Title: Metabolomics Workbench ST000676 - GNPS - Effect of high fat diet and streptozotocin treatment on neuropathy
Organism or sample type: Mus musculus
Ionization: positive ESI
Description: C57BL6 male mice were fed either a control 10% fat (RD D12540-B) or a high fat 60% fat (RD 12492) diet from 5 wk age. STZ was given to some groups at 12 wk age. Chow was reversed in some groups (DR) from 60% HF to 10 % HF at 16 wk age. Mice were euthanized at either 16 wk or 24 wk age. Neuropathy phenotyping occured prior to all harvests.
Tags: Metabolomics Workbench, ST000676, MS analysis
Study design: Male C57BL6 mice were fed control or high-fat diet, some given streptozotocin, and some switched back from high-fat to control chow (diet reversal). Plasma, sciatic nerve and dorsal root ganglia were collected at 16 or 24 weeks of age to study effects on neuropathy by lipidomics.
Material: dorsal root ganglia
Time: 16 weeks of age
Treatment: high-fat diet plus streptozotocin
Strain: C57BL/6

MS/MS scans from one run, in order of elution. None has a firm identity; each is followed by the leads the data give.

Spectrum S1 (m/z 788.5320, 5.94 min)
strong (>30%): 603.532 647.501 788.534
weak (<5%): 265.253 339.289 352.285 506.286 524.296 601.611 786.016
Best ion formula, uncertain: C40H80NNaO10P+. Another ion of the same compound would help confirm this. Estimated probability 0.51.

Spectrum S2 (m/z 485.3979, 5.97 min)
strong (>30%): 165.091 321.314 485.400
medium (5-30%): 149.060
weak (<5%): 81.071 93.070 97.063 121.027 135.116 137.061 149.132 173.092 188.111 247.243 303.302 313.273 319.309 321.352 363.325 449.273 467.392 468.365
Best ion formula, uncertain: C32H53O3+. Estimated probability 0.66.
Peak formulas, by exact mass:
- 485.400 = C32H53O3+ precursor
- 467.392 = C32H51O2+ (H2O lost)
- 321.314 = C22H41O+ (C10H12O2 lost)
- 313.273 = C19H37O3+ (C13H16 lost)
- 165.091 = C10H13O2+
- 149.060 = C9H9O2+
- 137.061 = C8H9O2+
- 93.070 = C7H9+

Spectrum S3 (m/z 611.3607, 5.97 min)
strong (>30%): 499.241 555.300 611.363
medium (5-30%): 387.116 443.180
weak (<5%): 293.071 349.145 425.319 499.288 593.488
Best ion formula, uncertain: C40H52O3P+. Likely class: Benzene and substituted derivatives. Estimated probability 0.66.
Peak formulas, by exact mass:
- 611.363 = C40H52O3P+ precursor
- 555.300 = C36H44O3P+ (C4H8 lost)
- 499.241 = C32H36O3P+ (C8H16 lost)
- 443.180 = C28H28O3P+ (C12H24 lost)
- 387.116 = C24H20O3P+
Candidates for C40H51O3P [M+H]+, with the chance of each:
- CC(C)(C)c1ccc(OP(Oc2ccc(-c3ccccc3)cc2)Oc2ccc(C(C)(C)C)cc2C(C)(C)C)c(C(C)(C)C)c1 (in silico) (0.10)
- something else (0.90)

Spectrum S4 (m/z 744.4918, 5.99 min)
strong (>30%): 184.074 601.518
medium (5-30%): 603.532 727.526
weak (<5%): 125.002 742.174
Ranked ion formulas (unconfirmed): C41H72NNaO7P+, score 0.25.

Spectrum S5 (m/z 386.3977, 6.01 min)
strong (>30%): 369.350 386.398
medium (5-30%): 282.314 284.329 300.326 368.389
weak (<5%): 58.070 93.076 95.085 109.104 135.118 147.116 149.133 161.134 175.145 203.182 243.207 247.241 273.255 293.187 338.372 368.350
Ion formula C24H52NO2+; adduct and structure open. Estimated probability 0.99.
Peak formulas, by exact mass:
- 386.398 = C24H52NO2+ precursor
- 368.389 = C24H50NO+ (H2O lost)
- 300.326 = C19H42NO+ (C5H10O lost)
- 284.329 = C19H42N+ (C5H10O2 lost)
- 282.314 = C19H40N+ (C5H12O2 lost)

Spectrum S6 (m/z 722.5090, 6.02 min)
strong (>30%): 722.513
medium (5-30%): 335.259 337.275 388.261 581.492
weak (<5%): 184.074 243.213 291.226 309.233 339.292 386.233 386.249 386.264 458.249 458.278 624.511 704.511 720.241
A weak lead: PE O-36:6, C41H72NO7P, [M+H]+. Estimated probability 0.58.
Peak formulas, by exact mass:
- 722.513 = C41H73NO7P+ precursor
- 624.511 = C37H71NO4P+ (C4H2O3 lost)
- 581.492 = C39H65O3+ (C2H8NO4P lost)
- 337.275 = C21H37O3+
- 335.259 = C21H35O3+

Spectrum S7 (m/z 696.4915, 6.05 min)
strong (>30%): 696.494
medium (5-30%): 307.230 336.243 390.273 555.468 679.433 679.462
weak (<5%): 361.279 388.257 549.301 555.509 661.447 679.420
A weak lead: PE O-34:5, C39H70NO7P, [M+H]+. Estimated probability 0.57.

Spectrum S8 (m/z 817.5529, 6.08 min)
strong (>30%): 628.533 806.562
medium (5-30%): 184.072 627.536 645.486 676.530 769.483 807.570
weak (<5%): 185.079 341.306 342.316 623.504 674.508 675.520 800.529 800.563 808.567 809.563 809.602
Best ion formula, uncertain: C45H80NNaO8P+. What was isolated is the M+1 isotope of that ion.

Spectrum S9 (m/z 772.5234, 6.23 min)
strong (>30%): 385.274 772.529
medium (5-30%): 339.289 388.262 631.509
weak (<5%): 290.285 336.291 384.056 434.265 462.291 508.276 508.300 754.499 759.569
Probably PE O-40:9, C45H74NO7P, as [M+H]+. Estimated probability 0.72.
Peak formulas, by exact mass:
- 772.529 = C45H75NO7P+ precursor
- 631.509 = C43H67O3+ (C2H8NO4P lost)
- 339.289 = C21H39O3+

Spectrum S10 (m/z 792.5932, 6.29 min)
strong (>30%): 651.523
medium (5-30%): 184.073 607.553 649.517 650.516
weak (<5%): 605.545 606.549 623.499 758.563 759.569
Best ion formula, uncertain: C46H83NO7P+.

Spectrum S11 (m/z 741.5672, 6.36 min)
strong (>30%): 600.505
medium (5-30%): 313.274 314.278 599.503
Best ion formula, uncertain: C40H81N2NaO6P+. What was isolated is the M+2 isotope of that ion. Estimated probability 0.52.

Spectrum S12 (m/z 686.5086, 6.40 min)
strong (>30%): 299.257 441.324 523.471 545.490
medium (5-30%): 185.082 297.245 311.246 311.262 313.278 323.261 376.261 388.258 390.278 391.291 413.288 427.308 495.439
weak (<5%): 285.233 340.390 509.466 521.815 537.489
C38H73NO7P+; most likely C38H72NO7P as [M+H]+. No structure assigned. This scan alone may not settle the call. Estimated probability 0.76.
Peak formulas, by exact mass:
- 545.490 = C36H65O3+ (C2H8NO4P lost)
- 523.471 = C33H63O4+ (C5H10NO3P lost)
- 495.439 = C31H59O4+ (C7H14NO3P lost)
- 390.278 = C20H41NO4P+
- 299.257 = C18H35O3+
- 297.245 = C18H33O3+
- 185.082 = C9H13O4+

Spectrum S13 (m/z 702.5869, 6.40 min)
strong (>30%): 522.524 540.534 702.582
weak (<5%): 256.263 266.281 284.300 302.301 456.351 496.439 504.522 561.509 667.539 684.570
Probably HexCer 34:0;O2, C40H79NO8, as [M+H]+. Estimated probability 0.75.
Peak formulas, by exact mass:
- 702.582 = C40H80NO8+ precursor
- 540.534 = C34H70NO3+ (C6H10O5 lost)
- 522.524 = C34H68NO2+ (C6H12O6 lost)

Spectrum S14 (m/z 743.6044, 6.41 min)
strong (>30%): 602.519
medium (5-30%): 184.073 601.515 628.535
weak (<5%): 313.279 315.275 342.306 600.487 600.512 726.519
Probably SM 37:2;O2, C42H83N2O6P, as [M+H]+. This scan alone may not settle the call. Estimated probability 0.89.
Peak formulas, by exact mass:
- 184.073 = C5H15NO4P+

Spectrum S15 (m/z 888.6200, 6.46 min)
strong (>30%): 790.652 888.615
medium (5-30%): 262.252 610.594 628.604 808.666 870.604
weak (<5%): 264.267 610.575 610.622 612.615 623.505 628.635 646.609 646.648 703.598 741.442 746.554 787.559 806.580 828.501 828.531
A weak lead: SHexCer 42:3;O2, C48H89NO11S, [M+H]+. Estimated probability 0.98.
Peak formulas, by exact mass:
- 888.615 = C48H90NO11S+ precursor
- 808.666 = C48H90NO8+ (SO3 lost)
- 790.652 = C48H88NO7+ (H2O4S lost)
- 262.252 = C18H32N+
